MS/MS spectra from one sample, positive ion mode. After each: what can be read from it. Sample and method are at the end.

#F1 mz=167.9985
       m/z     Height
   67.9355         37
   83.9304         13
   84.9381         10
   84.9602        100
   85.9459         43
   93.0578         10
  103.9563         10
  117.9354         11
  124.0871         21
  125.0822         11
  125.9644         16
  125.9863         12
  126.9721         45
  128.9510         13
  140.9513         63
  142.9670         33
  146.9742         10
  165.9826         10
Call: Reads as inorganic or metal-containing ion. Estimated probability 0.80. Eluted at 180 s.

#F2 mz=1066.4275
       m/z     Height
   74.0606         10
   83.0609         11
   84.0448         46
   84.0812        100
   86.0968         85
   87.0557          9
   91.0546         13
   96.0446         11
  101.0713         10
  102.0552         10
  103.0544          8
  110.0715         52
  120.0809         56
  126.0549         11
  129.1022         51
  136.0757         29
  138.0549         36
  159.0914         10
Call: By mass alone: 159.0914 C10H11N2+, 129.1022 C6H13N2O+, 126.0549 C6H8NO2+, 120.0809 C8H10N+, 110.0715 C5H8N3+, 103.0544 C8H7+, 102.0552 C4H8NO2+, 101.0713 C4H9N2O+, 96.0446 C5H6NO+, 91.0546 C7H7+, 87.0557 C3H7N2O+, 86.0968 C5H12N+, 84.0812 C5H10N+, 84.0448 C4H6NO+, 83.0609 C4H7N2+, 74.0606 C3H8NO+. Possible markers: 120.0809 (phenylalanine immonium), 110.0715 (histidine immonium), 86.0968 (leucine or isoleucine immonium). Formula: undetermined. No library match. Eluted at 359 s.

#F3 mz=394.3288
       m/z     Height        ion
   57.0706          6    C4H9+
   69.0705          2    C5H9+
   70.0024          4
   71.0861          5   C5H11+
   81.0703          2    C6H9+
   85.1016          2   C6H13+
   89.0602          4
   95.0859          4   C7H11+
   98.9847          2
  149.0230          5
  150.0264          4
  155.0105          4
  179.0337          2
  304.2599          2
  316.1019          2
  379.3064          1
  392.3120          6
  394.3286        100 C22H45NNaO3+ (precursor)
Call: The ion is C22H45NNaO3+. This ion alone may not settle the call. Estimated probability 0.92. Eluted at 177 s.

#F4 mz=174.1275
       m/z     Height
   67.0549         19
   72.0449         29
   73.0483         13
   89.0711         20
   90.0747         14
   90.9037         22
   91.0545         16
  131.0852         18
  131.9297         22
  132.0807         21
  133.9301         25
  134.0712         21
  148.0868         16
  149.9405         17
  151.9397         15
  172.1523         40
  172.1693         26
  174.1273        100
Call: Best ion formula, uncertain: C12H16N+. Eluted at 205 s.

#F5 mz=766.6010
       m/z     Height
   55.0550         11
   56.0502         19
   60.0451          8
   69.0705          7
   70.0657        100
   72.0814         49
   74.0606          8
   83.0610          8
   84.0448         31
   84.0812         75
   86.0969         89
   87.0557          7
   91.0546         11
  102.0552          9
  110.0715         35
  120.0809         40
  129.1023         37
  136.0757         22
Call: By mass alone: 136.0757 C8H10NO+, 129.1023 C6H13N2O+, 120.0809 C8H10N+, 110.0715 C5H8N3+, 102.0552 C4H8NO2+, 91.0546 C7H7+, 87.0557 C3H7N2O+, 86.0969 C5H12N+, 84.0812 C5H10N+, 84.0448 C4H6NO+, 83.0610 C4H7N2+, 74.0606 C3H8NO+, 72.0814 C4H10N+, 70.0657 C4H8N+, 69.0705 C5H9+, 60.0451 C2H6NO+, 56.0502 C3H6N+, 55.0550 C4H7+. Possible markers: 136.0757 (tyrosine immonium), 120.0809 (phenylalanine immonium), 110.0715 (histidine immonium). Formula: undetermined. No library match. Eluted at 357 s.

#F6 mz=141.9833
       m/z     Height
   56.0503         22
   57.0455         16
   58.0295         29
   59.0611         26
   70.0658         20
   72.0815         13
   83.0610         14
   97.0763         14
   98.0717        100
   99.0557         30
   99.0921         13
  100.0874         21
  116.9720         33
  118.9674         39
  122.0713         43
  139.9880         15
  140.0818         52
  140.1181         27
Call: Formula: undetermined. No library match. Eluted at 239 s.

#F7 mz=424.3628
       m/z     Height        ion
   55.0549          7    C4H7+
   57.0707         62    C4H9+
   59.0498          8   C3H7O+
   71.0861         39   C5H11+
   81.0704         11    C6H9+
   85.1017         14   C6H13+
   87.0441          7  C4H7O2+
   89.0602        100
   91.0548          8    C7H7+
   95.0859         13   C7H11+
   97.1019          8   C7H13+
  133.0864         45
  177.1121         11
  239.1486         37 C10H23O6+ (C12H27N lost)
  365.1929          9
  383.2008          9
  407.3351         14
  408.3363          7
Call: Tentatively Laureth-5, CCCCCCCCCCCCOCCOCCOCCOCCOCCO or a related isomer (C22H46O6, [M+NH4]+). Likely class: Organooxygen compounds. Estimated probability 0.67. Eluted at 186 s.
Ranked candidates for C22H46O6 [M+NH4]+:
  Laureth-5, CCCCCCCCCCCCOCCOCCOCCOCCOCCO, p=0.67
  CCCCCC(C)CCCCCOCCOCCOCCOCCOCCO, p=0.07
  CCCCCCCCC(C)CCOCCOCCOCCOCCOCCO, p=0.06
  CCCCCCC(C)CCCCOCCOCCOCCOCCOCCO, p=0.03
  none of these, p=0.17

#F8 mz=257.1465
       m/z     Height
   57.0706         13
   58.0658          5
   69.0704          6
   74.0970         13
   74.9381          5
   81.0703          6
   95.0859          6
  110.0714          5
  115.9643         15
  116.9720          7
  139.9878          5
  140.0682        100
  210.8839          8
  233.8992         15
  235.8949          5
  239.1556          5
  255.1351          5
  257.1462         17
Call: By mass alone: 74.0970 C4H12N+, 69.0704 C5H9+, 57.0706 C4H9+. Formula: undetermined. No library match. Eluted at 340 s.

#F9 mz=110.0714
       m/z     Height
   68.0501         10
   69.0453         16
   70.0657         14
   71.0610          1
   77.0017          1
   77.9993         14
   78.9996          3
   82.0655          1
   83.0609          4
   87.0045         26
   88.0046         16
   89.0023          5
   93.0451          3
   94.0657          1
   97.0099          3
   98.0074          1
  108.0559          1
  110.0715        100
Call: The ion is C5H8N3+. This scan alone may not settle the call. Eluted at 215 s.

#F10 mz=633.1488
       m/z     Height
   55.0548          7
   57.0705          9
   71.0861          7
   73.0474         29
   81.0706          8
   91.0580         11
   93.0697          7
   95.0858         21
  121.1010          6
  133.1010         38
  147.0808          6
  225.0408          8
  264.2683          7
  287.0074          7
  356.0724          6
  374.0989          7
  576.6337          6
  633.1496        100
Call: By mass alone: 133.1010 C10H13+, 121.1010 C9H13+, 95.0858 C7H11+, 93.0697 C7H9+, 81.0706 C6H9+, 71.0861 C5H11+, 57.0705 C4H9+, 55.0548 C4H7+. Formula: undetermined. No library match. Eluted at 220 s.

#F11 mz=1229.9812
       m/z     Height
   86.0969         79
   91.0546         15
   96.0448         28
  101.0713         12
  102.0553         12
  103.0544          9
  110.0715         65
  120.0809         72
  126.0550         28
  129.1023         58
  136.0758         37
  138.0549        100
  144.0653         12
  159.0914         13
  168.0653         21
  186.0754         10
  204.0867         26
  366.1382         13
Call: By mass alone: 159.0914 C10H11N2+, 144.0653 C6H10NO3+, 138.0549 C7H8NO2+, 136.0758 C8H10NO+, 129.1023 C6H13N2O+, 126.0550 C6H8NO2+, 120.0809 C8H10N+, 110.0715 C5H8N3+, 103.0544 C8H7+, 102.0553 C4H8NO2+, 101.0713 C4H9N2O+, 96.0448 C5H6NO+, 91.0546 C7H7+, 86.0969 C5H12N+. Possible markers: 136.0758 (tyrosine immonium), 120.0809 (phenylalanine immonium), 110.0715 (histidine immonium). Formula: undetermined. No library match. Eluted at 354 s.

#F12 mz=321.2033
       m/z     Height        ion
   55.0551         17    C4H7+
   57.0706         23    C4H9+
   67.0549         17    C5H7+
   69.0706         19    C5H9+
   81.0704         23    C6H9+
   83.0861         10   C6H11+
   91.0547         31    C7H7+
   93.0704         17    C7H9+
   95.0859         30   C7H11+
  105.0703         17    C8H9+
  107.0859         10   C8H11+
  109.1014         16   C8H13+
  121.1019          8   C9H13+
  123.0807          8 C8H11O+ (C9H19NaO3 lost)
  133.1017          7 C10H13+ (C7H17NaO4 lost)
  303.2297         15
  319.2227         30
  321.2033        100 C17H30NaO4+ (precursor)
Call: Best ion formula, uncertain: C17H30NaO4+. This ion alone may not settle the call. Estimated probability 0.88. Eluted at 176 s.

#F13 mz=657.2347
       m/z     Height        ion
   60.0450         54  C2H6NO+
   70.0657        100   C4H8N+
   72.0813         56  C4H10N+
   84.0448         77  C4H6NO+
   84.0812         74  C5H10N+
   86.0968         96  C5H12N+
  110.0717         40
  120.0811         40  C8H10N+
  121.0287         61  C7H5O2+
  126.0550         71 C6H8NO2+
  129.1025         46 C6H13N2O+
  136.0756         35 C8H10NO+
  138.0549         64 C7H8NO2+
  144.0656         39 C6H10NO3+
  186.0759         56 C8H12NO4+
  204.0867         73 C8H14NO5+
  274.0920        100 C11H16NO7+
  292.1036         40 C11H18NO8+
Call: C25H41N2O18+; most likely C25H42N2O19 as [M+H-H2O]+. No structure assigned. This scan alone may not settle the call. Estimated probability 0.73. Eluted at 347 s.
Ranked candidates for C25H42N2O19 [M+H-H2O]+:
  Adgggg, CC(=O)NC1C(O)CC(OC2C(O)C(CO)OC(OC3C(O)C(CO)OC(O)C3NC(C)=O)C2O)(C(=O)O)OC1C(O)C(O)CO, p=0.16
  3-Sialyl-N-acetyllactosamine, CC(=O)NC1OC(CO)C(OC2OC(CO)C(O)C(OC3(C(=O)O)CC(O)C(NC(C)=O)C(C(O)C(O)CO)O3)C2O)C(O)C1O, p=0.03
  CC(=O)NC1C(O)OC(COC2(C(=O)O)CC(O)C(NC(C)=O)C(C(O)C(O)CO)O2)C(OC2OC(CO)C(O)C(O)C2O)C1O, p=0.03
  none of these, p=0.78

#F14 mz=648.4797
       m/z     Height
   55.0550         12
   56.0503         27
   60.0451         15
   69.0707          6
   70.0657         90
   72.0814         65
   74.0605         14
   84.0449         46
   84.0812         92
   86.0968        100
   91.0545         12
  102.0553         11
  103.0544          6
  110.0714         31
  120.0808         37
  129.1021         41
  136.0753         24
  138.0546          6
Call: By mass alone: 120.0808 C8H10N+, 110.0714 C5H8N3+, 103.0544 C8H7+, 102.0553 C4H8NO2+, 91.0545 C7H7+, 86.0968 C5H12N+, 84.0812 C5H10N+, 84.0449 C4H6NO+, 74.0605 C3H8NO+, 72.0814 C4H10N+, 70.0657 C4H8N+, 69.0707 C5H9+, 60.0451 C2H6NO+, 55.0550 C4H7+. Possible markers: 120.0808 (phenylalanine immonium), 110.0714 (histidine immonium), 86.0968 (leucine or isoleucine immonium). Formula: undetermined. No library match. Eluted at 356 s.

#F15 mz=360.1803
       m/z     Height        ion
   55.0549         13    C4H7+
   57.0707         15    C4H9+
   67.0551         10    C5H7+
   69.0706         20    C5H9+
   71.0862         10   C5H11+
   81.0704         21    C6H9+
   83.0861         11   C6H11+
   91.0546         11    C7H7+
   95.0859         20   C7H11+
  105.0338         94   C7H5O+
  107.0857         13   C8H11+
  135.1169         15  C10H15+
  149.0598         27  C9H9O2+
  163.0752        100 C10H11O2+ (C10H15NO3 lost)
  196.9744         18
  274.0519         13
  276.0522         18
  358.3672         40
Call: [M+NH4]+ of C20H22O5; probably Di(propylene glycol) dibenzoate, CC(COCC(C)OC(=O)c1ccccc1)OC(=O)c1ccccc1 or a near isomer. Estimated probability 0.82. Eluted at 179 s.
Ranked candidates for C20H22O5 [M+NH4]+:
  Di(propylene glycol) dibenzoate, CC(COCC(C)OC(=O)c1ccccc1)OC(=O)c1ccccc1, p=0.45
  2-(2-benzoyloxypropoxy)propyl benzoate, CC(COC(=O)c1ccccc1)OCC(C)OC(=O)c1ccccc1, p=0.18
  2-(1-benzoyloxypropan-2-yloxy)propyl benzoate, CC(COC(=O)c1ccccc1)OC(C)COC(=O)c1ccccc1, p=0.07
  3-(3-benzoyloxypropoxy)propyl benzoate, O=C(OCCCOCCCOC(=O)c1ccccc1)c1ccccc1, p=0.07
  3-(2-benzoyloxypropoxy)propyl benzoate, CC(COCCCOC(=O)c1ccccc1)OC(=O)c1ccccc1, p=0.04
  none of these, p=0.19

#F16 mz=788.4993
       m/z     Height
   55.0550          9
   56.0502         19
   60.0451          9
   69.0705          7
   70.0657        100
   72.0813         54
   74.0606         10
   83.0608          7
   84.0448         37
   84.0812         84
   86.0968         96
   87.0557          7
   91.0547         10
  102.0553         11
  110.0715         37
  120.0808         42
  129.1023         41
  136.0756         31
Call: By mass alone: 129.1023 C6H13N2O+, 120.0808 C8H10N+, 110.0715 C5H8N3+, 102.0553 C4H8NO2+, 91.0547 C7H7+, 87.0557 C3H7N2O+, 86.0968 C5H12N+, 84.0812 C5H10N+, 84.0448 C4H6NO+, 83.0608 C4H7N2+, 74.0606 C3H8NO+, 72.0813 C4H10N+, 70.0657 C4H8N+, 69.0705 C5H9+, 60.0451 C2H6NO+, 56.0502 C3H6N+, 55.0550 C4H7+. Possible markers: 120.0808 (phenylalanine immonium), 110.0715 (histidine immonium), 86.0968 (leucine or isoleucine immonium). Formula: undetermined. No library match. Eluted at 360 s.

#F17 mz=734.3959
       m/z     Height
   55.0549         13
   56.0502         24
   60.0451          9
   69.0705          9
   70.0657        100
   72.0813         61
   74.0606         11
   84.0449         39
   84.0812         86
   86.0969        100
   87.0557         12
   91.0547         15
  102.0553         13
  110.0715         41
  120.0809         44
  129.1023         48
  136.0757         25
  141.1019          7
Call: By mass alone: 136.0757 C8H10NO+, 129.1023 C6H13N2O+, 120.0809 C8H10N+, 110.0715 C5H8N3+, 102.0553 C4H8NO2+, 91.0547 C7H7+, 87.0557 C3H7N2O+, 86.0969 C5H12N+, 84.0812 C5H10N+, 84.0449 C4H6NO+, 74.0606 C3H8NO+, 72.0813 C4H10N+, 70.0657 C4H8N+, 69.0705 C5H9+, 60.0451 C2H6NO+, 56.0502 C3H6N+, 55.0549 C4H7+. Possible markers: 136.0757 (tyrosine immonium), 120.0809 (phenylalanine immonium), 110.0715 (histidine immonium). Formula: undetermined. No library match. Eluted at 360 s.

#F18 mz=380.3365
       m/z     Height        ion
   55.0550         10    C4H7+
   57.0706         66    C4H9+
   59.0499         13   C3H7O+
   69.0705         10    C5H9+
   71.0861         31   C5H11+
   81.0705         23    C6H9+
   83.0857          7   C6H11+
   85.1016         12   C6H13+
   89.0601        100
  107.0857          9   C8H11+
  129.0481         27
  133.0859         33
  145.0425         26
  171.0625         34
  195.1228         69 C8H19O5+ (C12H27N lost)
  247.7714          8
  363.3104         47 C20H43O5+ (NH3 lost)
  364.3164          7
Call: [M+NH4]+ of C20H42O5; probably 3,6,9,12-Tetraoxatetracosan-1-ol, CCCCCCCCCCCCOCCOCCOCCOCCO or a near isomer. Estimated probability 0.71. Eluted at 184 s.
Ranked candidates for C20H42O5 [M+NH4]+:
  3,6,9,12-Tetraoxatetracosan-1-ol, CCCCCCCCCCCCOCCOCCOCCOCCO, p=0.71
  2-[2-[2-[2-(3-methylundecoxy)ethoxy]ethoxy]ethoxy]ethanol, CCCCCCCCC(C)CCOCCOCCOCCOCCO, p=0.03
  none of these, p=0.26

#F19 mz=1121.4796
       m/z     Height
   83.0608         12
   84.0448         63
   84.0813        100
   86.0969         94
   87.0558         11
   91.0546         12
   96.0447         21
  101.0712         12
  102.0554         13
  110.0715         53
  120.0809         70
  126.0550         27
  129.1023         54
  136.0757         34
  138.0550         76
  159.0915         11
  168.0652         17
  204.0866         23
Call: By mass alone: 159.0915 C10H11N2+, 138.0550 C7H8NO2+, 136.0757 C8H10NO+, 129.1023 C6H13N2O+, 126.0550 C6H8NO2+, 120.0809 C8H10N+, 110.0715 C5H8N3+, 102.0554 C4H8NO2+, 101.0712 C4H9N2O+, 96.0447 C5H6NO+, 91.0546 C7H7+, 87.0558 C3H7N2O+, 86.0969 C5H12N+, 84.0813 C5H10N+, 84.0448 C4H6NO+, 83.0608 C4H7N2+. Possible markers: 136.0757 (tyrosine immonium), 120.0809 (phenylalanine immonium), 110.0715 (histidine immonium). Formula: undetermined. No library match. Eluted at 348 s.

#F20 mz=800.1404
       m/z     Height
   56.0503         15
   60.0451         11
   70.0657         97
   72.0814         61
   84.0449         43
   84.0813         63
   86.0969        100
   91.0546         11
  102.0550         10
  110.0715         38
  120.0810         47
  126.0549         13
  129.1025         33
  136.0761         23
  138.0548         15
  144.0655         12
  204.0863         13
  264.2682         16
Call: By mass alone: 144.0655 C6H10NO3+, 136.0761 C8H10NO+, 129.1025 C6H13N2O+, 120.0810 C8H10N+, 110.0715 C5H8N3+, 102.0550 C4H8NO2+, 91.0546 C7H7+, 86.0969 C5H12N+, 84.0813 C5H10N+, 84.0449 C4H6NO+, 72.0814 C4H10N+, 70.0657 C4H8N+, 60.0451 C2H6NO+, 56.0503 C3H6N+. Possible markers: 136.0761 (tyrosine immonium), 120.0810 (phenylalanine immonium), 110.0715 (histidine immonium). Formula: undetermined. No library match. Eluted at 346 s.

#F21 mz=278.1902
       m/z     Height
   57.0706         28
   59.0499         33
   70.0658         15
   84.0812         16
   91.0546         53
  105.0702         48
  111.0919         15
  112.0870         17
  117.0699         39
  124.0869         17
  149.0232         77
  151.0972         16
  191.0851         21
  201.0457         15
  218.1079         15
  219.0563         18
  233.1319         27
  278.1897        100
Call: The ion is C20H24N+. Eluted at 305 s.

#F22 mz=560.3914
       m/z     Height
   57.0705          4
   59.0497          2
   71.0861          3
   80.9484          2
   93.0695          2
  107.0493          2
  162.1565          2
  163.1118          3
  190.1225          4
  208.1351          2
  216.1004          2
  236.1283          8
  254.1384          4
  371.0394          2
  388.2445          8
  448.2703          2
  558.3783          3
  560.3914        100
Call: By mass alone: 163.1118 C11H15O+, 107.0493 C7H7O+, 93.0695 C7H9+, 71.0861 C5H11+, 59.0497 C3H7O+, 57.0705 C4H9+. Formula: undetermined. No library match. Eluted at 215 s.

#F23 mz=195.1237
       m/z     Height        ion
   58.0658         40 C3H8N+ (C6H7N3O lost)
   59.0611         32 C2H7N2+ (C7H8N2O lost)
   70.0658         52 C4H8N+ (C5H7N3O lost)
   83.0609         35 C4H7N2+ (C5H8N2O lost)
   85.0765         34 C4H9N2+ (C5H6N2O lost)
   89.0601         49
   95.0607         33 C5H7N2+ (C4H8N2O lost)
   97.0764         39 C5H9N2+ (C4H6N2O lost)
  109.0762         44 C6H9N2+ (C3H6N2O lost)
  110.0715         70 C5H8N3+ (C4H7NO lost)
  111.0918         71 C6H11N2+ (C3H4N2O lost)
  112.0872         76 C5H10N3+ (C4H5NO lost)
  135.0441        100
  136.0869         77 C7H10N3+ (C2H5NO lost)
  138.1025         31 C7H12N3+ (C2H3NO lost)
  151.0975         49 C7H11N4+ (C2H4O lost)
  153.1133         62 C7H13N4+ (C2H2O lost)
  195.1235         31 C9H15N4O+ (precursor)
Call: The ion is C9H15N4O+. This ion alone may not settle the call. Estimated probability 0.95. Eluted at 246 s.

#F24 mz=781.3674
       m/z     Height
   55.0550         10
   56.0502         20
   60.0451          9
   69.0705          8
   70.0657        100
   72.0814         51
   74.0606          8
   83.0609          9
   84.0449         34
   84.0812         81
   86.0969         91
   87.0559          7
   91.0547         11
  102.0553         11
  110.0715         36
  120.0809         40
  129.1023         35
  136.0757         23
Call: By mass alone: 136.0757 C8H10NO+, 129.1023 C6H13N2O+, 120.0809 C8H10N+, 110.0715 C5H8N3+, 102.0553 C4H8NO2+, 91.0547 C7H7+, 87.0559 C3H7N2O+, 86.0969 C5H12N+, 84.0812 C5H10N+, 84.0449 C4H6NO+, 83.0609 C4H7N2+, 74.0606 C3H8NO+, 72.0814 C4H10N+, 70.0657 C4H8N+, 69.0705 C5H9+, 60.0451 C2H6NO+, 56.0502 C3H6N+, 55.0550 C4H7+. Possible markers: 136.0757 (tyrosine immonium), 120.0809 (phenylalanine immonium), 110.0715 (histidine immonium). Formula: undetermined. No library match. Eluted at 354 s.

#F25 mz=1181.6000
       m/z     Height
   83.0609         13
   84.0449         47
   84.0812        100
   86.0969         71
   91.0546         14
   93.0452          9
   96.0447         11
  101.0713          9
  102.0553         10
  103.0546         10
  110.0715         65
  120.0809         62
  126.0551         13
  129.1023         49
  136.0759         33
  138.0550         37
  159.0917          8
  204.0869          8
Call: By mass alone: 159.0917 C10H11N2+, 138.0550 C7H8NO2+, 136.0759 C8H10NO+, 129.1023 C6H13N2O+, 126.0551 C6H8NO2+, 120.0809 C8H10N+, 110.0715 C5H8N3+, 103.0546 C8H7+, 102.0553 C4H8NO2+, 101.0713 C4H9N2O+, 96.0447 C5H6NO+, 93.0452 C5H5N2+, 91.0546 C7H7+, 86.0969 C5H12N+, 84.0812 C5H10N+, 84.0449 C4H6NO+, 83.0609 C4H7N2+. Possible markers: 136.0759 (tyrosine immonium), 120.0809 (phenylalanine immonium), 110.0715 (histidine immonium). Formula: undetermined. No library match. Eluted at 362 s.

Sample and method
Instrument: Q Exactive
Sample metadata: run type: blank; method: C8 column, positive mode, Q Exactive
Data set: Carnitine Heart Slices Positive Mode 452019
